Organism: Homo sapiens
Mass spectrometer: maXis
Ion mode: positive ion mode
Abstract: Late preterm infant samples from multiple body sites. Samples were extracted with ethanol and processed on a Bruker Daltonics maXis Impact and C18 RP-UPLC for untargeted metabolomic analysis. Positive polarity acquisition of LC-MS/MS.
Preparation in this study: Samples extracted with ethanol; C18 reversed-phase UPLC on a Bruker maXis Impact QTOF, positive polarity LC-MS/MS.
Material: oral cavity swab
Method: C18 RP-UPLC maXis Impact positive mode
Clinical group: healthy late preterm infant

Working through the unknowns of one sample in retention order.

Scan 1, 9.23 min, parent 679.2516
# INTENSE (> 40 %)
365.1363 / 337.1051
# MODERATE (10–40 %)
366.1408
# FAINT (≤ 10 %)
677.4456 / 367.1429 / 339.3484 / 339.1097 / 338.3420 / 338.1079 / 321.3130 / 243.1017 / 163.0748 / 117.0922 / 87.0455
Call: Candidate ion formulas, none certain: C29H43O18+ (score 0.08, explains 90%).

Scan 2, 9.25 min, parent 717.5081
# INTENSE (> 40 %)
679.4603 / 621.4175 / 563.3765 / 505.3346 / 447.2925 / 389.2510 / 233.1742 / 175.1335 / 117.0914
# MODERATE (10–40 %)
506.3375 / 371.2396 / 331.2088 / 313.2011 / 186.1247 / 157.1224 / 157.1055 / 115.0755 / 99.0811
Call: Unassigned.

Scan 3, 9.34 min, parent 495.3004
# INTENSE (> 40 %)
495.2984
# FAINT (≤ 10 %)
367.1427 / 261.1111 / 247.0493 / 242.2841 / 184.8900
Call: The ion is C29H45NaO3P+. Another ion of the same compound would help confirm this.

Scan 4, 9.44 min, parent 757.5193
# INTENSE (> 40 %)
757.5203 [C42H75N2NaO6P+ (precursor)]
# FAINT (≤ 10 %)
737.5027 / 679.4578 / 621.4187 / 563.3751 / 505.3346 / 448.2952 / 447.2935 [C20H45N2NaO5P+] / 389.2517 / 331.2088 / 313.1986 / 233.1742 / 186.1246 [C11H17NNa+] / 184.0741 / 175.1332 [C9H19O3+] / 157.1208 [C9H17O2+] / 157.1058 / 117.0917 [C6H13O2+]
Call: Ion formula probably C42H75N2NaO6P+. Another ion of the same compound would help confirm this. (p = 0.81)

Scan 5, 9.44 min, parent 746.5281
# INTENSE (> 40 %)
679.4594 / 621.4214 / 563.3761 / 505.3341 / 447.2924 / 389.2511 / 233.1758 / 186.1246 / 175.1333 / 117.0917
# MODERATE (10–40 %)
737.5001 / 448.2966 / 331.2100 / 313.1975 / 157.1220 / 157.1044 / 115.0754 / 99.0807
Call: No annotation.

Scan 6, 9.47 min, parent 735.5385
# INTENSE (> 40 %)
175.1337 [C9H19O3+] / 157.1234 [C9H17O2+] / 117.0915 [C6H13O2+] / 115.0758 [C6H11O2+] / 108.0866 / 87.0449 [C4H7O2+]
# MODERATE (10–40 %)
367.2684 [C17H40N2O4P+] / 233.1744 / 166.1290 / 137.1083 / 99.0809 [C6H11O+] / 79.0650
# FAINT (≤ 10 %)
309.2295 / 234.1804 / 176.1375 / 173.1183 [C9H17O3+] / 159.1377 [C9H19O2+] / 118.0950
Call: Ion formula probably C42H76N2O6P+. A better scan would help confirm this. (p = 0.81)

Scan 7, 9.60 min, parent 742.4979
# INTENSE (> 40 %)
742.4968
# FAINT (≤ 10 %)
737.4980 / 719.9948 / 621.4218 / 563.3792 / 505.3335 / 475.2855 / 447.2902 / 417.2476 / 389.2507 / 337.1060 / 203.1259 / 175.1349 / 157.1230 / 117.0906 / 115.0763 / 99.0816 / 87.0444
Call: Small ions: 87.0444 C4H7O2+. Candidate ion formulas, none certain: C40H73NO9P+ (score 0.11, explains 87%).

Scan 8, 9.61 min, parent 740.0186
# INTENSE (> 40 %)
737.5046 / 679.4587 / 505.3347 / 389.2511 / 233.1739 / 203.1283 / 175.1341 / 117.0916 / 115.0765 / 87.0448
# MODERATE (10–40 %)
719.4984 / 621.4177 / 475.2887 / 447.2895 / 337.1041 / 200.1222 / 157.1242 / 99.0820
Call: Small ions: 157.1242 C9H17O2+, 87.0448 C4H7O2+.

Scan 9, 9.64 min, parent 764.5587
# INTENSE (> 40 %)
233.1746 [C12H25O4+] / 175.1330 [C9H19O3+] / 157.1230 [C9H17O2+] / 117.0916 [C6H13O2+] / 115.0757 [C6H11O2+] / 108.0863 / 87.0449 [C4H7O2+]
# MODERATE (10–40 %)
337.1043 / 309.2284 / 291.2176 / 166.1285 / 137.1080 / 99.0806 [C6H11O+]
# FAINT (≤ 10 %)
367.2667 / 234.1811 / 215.1666 / 176.1366 / 118.0963
Call: Ion formula probably C44H79NO7P+. A better scan would help confirm this. (p = 0.74)

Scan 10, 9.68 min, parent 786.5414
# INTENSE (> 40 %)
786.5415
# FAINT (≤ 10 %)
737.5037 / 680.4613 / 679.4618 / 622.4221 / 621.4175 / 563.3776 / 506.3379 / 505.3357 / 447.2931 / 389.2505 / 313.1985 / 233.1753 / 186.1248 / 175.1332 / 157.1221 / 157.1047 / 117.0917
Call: Ion formula probably C44H78NNaO7P+. Another ion of the same compound would help confirm this.

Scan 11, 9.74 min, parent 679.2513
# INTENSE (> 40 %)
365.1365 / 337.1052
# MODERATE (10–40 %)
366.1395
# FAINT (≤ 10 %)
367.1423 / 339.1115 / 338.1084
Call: Candidate ion formulas, none certain: C40H39O10+ (score 0.14, explains 100%).

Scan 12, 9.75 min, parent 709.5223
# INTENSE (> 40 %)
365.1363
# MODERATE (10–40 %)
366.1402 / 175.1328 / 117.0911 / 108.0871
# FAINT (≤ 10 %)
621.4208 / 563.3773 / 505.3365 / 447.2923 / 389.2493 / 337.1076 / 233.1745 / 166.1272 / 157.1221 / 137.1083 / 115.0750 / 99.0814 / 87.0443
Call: Small ions: 137.1083 C8H13N2+, 87.0443 C4H7O2+.

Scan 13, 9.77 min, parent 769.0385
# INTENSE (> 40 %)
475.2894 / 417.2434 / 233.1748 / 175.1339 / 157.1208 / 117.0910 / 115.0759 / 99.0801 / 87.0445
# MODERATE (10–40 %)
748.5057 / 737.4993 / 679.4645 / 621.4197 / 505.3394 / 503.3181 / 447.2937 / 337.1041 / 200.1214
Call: Small ions: 87.0445 C4H7O2+.

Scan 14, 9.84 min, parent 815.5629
# INTENSE (> 40 %)
815.5626 [C46H81NaO8P+ (precursor)]
# FAINT (≤ 10 %)
795.5452 / 737.5021 / 679.4623 / 622.4223 / 621.4190 / 563.3770 / 505.3358 / 448.2977 / 447.2938 / 389.2513 / 331.2094 / 233.1754 [C12H25O4+] / 186.1248 / 175.1335 [C9H19O3+] / 157.1224 [C9H17O2+] / 157.1047 / 117.0914 [C6H13O2+]
Call: Ion formula probably C46H81NaO8P+. Another ion of the same compound would help confirm this. (p = 0.81)

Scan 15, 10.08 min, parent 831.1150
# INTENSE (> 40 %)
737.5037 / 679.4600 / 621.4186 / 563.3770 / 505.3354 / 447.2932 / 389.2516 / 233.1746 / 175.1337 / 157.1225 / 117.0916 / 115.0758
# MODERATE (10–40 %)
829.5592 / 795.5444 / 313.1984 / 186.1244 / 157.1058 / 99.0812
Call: Unassigned.

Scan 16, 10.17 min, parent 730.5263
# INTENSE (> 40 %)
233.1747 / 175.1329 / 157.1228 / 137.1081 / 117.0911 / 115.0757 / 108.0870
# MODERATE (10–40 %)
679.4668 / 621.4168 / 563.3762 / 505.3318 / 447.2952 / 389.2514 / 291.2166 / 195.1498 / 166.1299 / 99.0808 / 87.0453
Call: Small ions: 137.1081 C8H13N2+, 87.0453 C4H7O2+.

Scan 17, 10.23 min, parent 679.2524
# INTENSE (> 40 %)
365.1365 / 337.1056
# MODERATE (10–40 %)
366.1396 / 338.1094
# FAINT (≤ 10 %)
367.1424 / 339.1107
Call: Candidate ion formulas, none certain: C40H39O10+ (score 0.14, explains 100%).

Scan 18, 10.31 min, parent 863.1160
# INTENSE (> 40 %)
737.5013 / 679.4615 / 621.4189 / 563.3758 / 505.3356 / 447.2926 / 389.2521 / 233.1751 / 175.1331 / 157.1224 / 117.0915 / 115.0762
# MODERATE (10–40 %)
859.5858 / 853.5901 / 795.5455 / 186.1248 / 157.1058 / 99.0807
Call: Unassigned.

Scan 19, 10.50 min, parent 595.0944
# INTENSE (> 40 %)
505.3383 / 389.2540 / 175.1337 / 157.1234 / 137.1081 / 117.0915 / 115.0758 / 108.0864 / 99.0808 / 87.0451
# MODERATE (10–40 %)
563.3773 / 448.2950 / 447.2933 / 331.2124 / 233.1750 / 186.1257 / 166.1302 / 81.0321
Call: Small ions: 137.1081 C8H13N2+, 87.0451 C4H7O2+.

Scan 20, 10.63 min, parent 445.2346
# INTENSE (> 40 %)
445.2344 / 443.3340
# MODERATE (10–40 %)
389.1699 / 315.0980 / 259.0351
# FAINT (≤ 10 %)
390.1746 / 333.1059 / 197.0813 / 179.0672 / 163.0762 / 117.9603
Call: Ion formula probably C20H39NaO7P+.

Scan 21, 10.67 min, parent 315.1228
# INTENSE (> 40 %)
149.0601 [C9H9O2+] / 105.0345 [C7H5O+]
# MODERATE (10–40 %)
153.9936 / 151.9425
# FAINT (≤ 10 %)
150.0642 / 115.9646 / 95.0494 [C6H7O+]
Call: Likely Diethylene glycol dibenzoate, O=C(OCCOCCOC(=O)c1ccccc1)c1ccccc1 or a close isomer (C18H18O5, [M+H]+). (p = 0.87).
Candidates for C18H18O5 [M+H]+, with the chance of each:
41% Diethylene glycol dibenzoate, O=C(OCCOCCOC(=O)c1ccccc1)c1ccccc1
59% not listed

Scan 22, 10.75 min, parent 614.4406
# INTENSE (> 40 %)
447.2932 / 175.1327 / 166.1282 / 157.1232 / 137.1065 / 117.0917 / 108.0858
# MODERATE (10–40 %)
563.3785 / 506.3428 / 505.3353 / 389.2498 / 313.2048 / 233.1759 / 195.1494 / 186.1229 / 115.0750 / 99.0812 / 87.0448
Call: Small ions: 87.0448 C4H7O2+.

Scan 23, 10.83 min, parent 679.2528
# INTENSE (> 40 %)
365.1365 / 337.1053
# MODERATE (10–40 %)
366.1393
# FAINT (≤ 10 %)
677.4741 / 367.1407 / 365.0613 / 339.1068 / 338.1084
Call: Candidate ion formulas, none certain: C40H39O10+ (score 0.12, explains 97%).

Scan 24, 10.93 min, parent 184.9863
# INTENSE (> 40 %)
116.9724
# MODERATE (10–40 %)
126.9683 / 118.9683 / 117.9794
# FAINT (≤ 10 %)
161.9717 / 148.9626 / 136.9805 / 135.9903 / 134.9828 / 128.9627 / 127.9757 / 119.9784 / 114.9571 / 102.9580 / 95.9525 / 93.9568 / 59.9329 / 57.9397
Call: Reads as inorganic or metal-containing ion. (p = 0.80)

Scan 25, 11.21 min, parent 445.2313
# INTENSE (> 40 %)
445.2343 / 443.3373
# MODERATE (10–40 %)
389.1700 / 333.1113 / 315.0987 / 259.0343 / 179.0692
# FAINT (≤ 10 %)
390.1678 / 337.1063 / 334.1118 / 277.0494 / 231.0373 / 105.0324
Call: Ion formula probably C20H39NaO7P+.
